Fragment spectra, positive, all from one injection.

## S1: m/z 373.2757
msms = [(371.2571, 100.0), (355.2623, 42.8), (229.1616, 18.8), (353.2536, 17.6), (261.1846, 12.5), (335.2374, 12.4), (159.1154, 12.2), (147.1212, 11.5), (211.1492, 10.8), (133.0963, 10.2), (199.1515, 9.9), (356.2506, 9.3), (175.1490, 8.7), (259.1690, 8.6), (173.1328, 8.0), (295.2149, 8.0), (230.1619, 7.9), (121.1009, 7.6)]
The ion is C24H37O3+. It comes off at 4.5 min.

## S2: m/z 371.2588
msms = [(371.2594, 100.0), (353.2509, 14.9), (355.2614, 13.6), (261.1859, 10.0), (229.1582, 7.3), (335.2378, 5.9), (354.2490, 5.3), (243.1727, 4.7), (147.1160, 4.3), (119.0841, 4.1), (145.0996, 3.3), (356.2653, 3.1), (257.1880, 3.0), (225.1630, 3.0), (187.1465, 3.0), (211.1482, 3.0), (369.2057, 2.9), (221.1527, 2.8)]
The ion is C24H35O3+. It comes off at 4.5 min.

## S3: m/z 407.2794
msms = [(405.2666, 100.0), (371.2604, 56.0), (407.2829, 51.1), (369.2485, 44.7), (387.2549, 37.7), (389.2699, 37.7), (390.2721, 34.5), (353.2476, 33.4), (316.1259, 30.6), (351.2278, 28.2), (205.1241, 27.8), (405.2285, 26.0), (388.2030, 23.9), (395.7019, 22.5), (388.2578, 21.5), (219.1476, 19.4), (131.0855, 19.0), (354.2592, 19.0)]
Losses from the precursor: 3 H2O to 353.2476. By mass alone: 131.0855 C10H11+. It comes off at 4.5 min.

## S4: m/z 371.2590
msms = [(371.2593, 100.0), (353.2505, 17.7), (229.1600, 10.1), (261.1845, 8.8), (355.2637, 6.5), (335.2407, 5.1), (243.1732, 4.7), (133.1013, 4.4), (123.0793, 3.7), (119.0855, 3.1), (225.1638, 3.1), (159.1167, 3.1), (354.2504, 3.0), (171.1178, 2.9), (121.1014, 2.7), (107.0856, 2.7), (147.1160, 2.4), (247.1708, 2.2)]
The ion is C24H35O3+. It comes off at 4.5 min.

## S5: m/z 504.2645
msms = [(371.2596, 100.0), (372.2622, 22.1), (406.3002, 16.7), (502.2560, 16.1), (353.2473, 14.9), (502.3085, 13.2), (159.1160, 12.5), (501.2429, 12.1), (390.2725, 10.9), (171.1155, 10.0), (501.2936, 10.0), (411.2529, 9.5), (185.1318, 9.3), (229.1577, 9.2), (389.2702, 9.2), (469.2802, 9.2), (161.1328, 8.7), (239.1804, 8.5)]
Best ion formula, uncertain: C24H42NO8S+. A better scan would help confirm this. It comes off at 4.5 min.

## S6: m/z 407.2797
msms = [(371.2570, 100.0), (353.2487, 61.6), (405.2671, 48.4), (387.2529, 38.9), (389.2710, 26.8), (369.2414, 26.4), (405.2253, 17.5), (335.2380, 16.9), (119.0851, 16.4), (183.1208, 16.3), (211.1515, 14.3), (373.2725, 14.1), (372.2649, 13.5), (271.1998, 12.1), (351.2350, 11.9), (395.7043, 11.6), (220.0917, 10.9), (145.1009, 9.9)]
C24H39O5+; most likely C24H38O5 as [M+H]+. No structure assigned. It comes off at 4.5 min.

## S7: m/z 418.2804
msms = [(400.2686, 100.0, "C21H38NO6+ (loss of H2O)"), (418.2817, 78.7, "precursor"), (382.2606, 41.3, "C21H36NO5+ (loss of 2 H2O)"), (401.2732, 20.5), (416.3370, 17.6), (364.2489, 17.3, "C21H34NO4+ (loss of 3 H2O)"), (340.2485, 17.0, "C19H34NO4+ (loss of C2H6O3)"), (398.2598, 11.9), (304.2292, 11.3), (145.1028, 10.7), (322.2462, 8.4), (416.2901, 8.3), (383.2581, 8.1), (416.2358, 8.1), (147.1162, 7.0, "C11H15+"), (358.2569, 6.3, "C19H36NO5+ (loss of C2H4O2)"), (305.2139, 6.2), (275.1809, 5.8)]
[M+H]+ of C21H39NO7; a weak lead is Sphingofungin E, CCCCCCC(=O)CCCCCCC=CC(O)C(O)C(O)C(N)(CO)C(=O)O or something close to it. (p = 0.68). It comes off at 4.5 min.
Structure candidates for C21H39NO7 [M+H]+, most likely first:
  Sphingofungin E, CCCCCCC(=O)CCCCCCC=CC(O)C(O)C(O)C(N)(CO)C(=O)O, p=68%
  something else, p=32%

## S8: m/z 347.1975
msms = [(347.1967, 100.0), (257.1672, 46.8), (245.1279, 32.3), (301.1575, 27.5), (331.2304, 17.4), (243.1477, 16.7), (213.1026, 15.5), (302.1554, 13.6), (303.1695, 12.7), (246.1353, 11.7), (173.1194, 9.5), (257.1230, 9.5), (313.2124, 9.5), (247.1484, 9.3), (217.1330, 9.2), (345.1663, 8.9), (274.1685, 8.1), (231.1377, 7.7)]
Best ion formula, uncertain: C19H27N2O4+. A better scan would help confirm this. It comes off at 4.6 min.

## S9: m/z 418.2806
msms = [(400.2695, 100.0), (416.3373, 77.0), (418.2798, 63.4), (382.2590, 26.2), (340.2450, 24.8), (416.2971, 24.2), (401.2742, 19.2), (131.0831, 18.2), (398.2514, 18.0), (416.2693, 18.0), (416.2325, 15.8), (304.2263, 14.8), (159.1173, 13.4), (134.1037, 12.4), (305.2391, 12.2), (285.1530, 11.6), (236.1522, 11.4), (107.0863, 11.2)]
Best ion formula, uncertain: C21H40NO7+. It comes off at 4.6 min.

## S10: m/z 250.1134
msms = [(250.1120, 100.0, "precursor"), (182.0493, 65.3, "C6H8N5S+ (loss of C5H8)"), (194.0502, 12.8, "C7H8N5S+ (loss of C4H8)"), (183.0498, 12.0), (134.0450, 6.3), (182.0015, 3.3), (165.0203, 3.1), (159.1231, 2.6), (162.0607, 2.5), (240.0795, 2.3), (140.0236, 2.2), (157.1004, 2.1), (193.0935, 2.1), (130.0901, 2.0), (181.0743, 2.0), (177.1619, 1.9), (232.1080, 1.9), (241.2885, 1.7)]
[M+H]+ of C11H15N5S; best candidate, uncertain: N-(3-methylbut-2-enyl)-2-methylsulfanyl-7H-purin-6-amine, CSc1nc(NCC=C(C)C)c2[nH]cnc2n1. A better scan would help confirm this. (p = 0.54). It comes off at 4.6 min.
Structure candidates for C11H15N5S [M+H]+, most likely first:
  N-(3-methylbut-2-enyl)-2-methylsulfanyl-7H-purin-6-amine, CSc1nc(NCC=C(C)C)c2[nH]cnc2n1, p=54%
  something else, p=46%

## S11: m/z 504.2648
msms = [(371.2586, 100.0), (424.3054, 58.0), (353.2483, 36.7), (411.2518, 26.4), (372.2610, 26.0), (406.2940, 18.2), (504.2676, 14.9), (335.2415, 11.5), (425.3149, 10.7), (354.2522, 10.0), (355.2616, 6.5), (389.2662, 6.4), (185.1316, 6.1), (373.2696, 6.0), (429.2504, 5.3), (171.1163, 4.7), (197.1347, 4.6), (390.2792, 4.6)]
Best ion formula, uncertain: C24H42NO8S+. A better scan would help confirm this. It comes off at 4.6 min.

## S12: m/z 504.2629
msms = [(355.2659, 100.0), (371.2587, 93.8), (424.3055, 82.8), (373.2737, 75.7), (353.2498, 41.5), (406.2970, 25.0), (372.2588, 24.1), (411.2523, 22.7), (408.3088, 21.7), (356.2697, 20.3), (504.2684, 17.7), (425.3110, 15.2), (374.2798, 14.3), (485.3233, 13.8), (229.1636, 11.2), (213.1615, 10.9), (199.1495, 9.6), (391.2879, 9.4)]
Best ion formula, uncertain: C24H42NO8S+. A better scan would help confirm this. It comes off at 4.6 min.

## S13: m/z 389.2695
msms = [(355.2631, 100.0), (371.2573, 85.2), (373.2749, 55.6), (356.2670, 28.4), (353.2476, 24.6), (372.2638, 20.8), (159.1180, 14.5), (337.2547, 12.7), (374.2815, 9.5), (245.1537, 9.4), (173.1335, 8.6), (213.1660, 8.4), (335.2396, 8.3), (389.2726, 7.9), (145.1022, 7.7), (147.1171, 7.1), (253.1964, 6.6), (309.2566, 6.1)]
The ion is C24H37O4+. A better scan would help confirm this. It comes off at 4.6 min.

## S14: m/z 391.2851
msms = [(355.2648, 100.0, "C24H35O2+ (loss of 2 H2O)"), (373.2758, 50.4), (391.2862, 26.9, "precursor"), (356.2676, 22.5), (371.2571, 15.2), (337.2524, 11.1, "C24H33O+ (loss of 3 H2O)"), (147.1175, 9.7, "C11H15+"), (374.2804, 8.6), (213.1650, 7.5), (309.2599, 7.1), (185.1337, 6.7), (159.1168, 6.6, "C12H15+"), (353.2477, 6.4), (199.1488, 5.4, "C15H19+"), (241.1956, 4.9, "C18H25+"), (157.0990, 4.9), (215.1838, 4.9), (121.1018, 4.9, "C9H13+")]
[M+H-H2O]+ of C24H40O5; a weak lead is cholic acid, CC(CCC(=O)O)C1CCC2C3C(O)CC4CC(O)CCC4(C)C3CC(O)C12C or something close to it. Class: Steroids and steroid derivatives. (p = 0.58). It comes off at 4.6 min.
Structure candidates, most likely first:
  3beta-Hydroxy-11-oxo-5beta-cholan-24-oic Acid, CC(CCC(=O)O)C1CCC2C3CCC4CC(O)CCC4(C)C3C(=O)CC12C as [M+H]+, p=6%
  cholic acid, CC(CCC(=O)O)C1CCC2C3C(O)CC4CC(O)CCC4(C)C3CC(O)C12C as [M+H-H2O]+, p=4%
  3a,7k-chenodeoxy-cholic-acid, CC(CCC(=O)O)C1CCC2C3C(=O)CC4CC(O)CCC4(C)C3CCC12C as [M+H]+, p=4%
  something else, p=86%

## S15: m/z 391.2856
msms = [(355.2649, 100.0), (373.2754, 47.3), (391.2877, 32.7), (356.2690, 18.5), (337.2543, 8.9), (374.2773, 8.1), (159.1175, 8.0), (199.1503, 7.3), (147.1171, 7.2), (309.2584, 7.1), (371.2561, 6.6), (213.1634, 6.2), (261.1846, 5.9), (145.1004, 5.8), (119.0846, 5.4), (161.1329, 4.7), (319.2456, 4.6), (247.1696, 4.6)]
The ion is C24H39O4+. It comes off at 4.7 min.

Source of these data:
Sample origin: Mus musculus
MS platform: maXis
Preparation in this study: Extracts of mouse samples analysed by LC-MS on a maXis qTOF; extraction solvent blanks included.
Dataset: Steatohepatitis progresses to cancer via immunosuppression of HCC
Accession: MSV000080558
